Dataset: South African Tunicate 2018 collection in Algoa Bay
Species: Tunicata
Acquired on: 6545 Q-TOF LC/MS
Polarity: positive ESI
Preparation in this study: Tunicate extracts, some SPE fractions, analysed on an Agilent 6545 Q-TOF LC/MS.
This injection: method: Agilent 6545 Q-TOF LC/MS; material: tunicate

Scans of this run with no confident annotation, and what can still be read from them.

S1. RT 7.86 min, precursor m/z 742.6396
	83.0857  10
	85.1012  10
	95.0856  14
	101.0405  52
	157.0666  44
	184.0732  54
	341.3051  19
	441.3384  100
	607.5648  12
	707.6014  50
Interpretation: Precursor loses H2O + NH3 to 707.6014. Small ions: 95.0856 C7H11+, 85.1012 C6H13+, 83.0857 C6H11+.

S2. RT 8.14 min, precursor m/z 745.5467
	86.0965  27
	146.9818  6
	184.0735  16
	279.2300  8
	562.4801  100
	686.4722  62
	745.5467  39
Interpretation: Precursor loses C3H9N to 686.4722. Small ions: 86.0965 C5H12N+.

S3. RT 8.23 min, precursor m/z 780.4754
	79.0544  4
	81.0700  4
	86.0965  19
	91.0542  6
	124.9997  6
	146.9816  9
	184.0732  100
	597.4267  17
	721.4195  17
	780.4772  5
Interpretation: Small ions: 91.0542 C7H7+, 86.0965 C5H12N+.
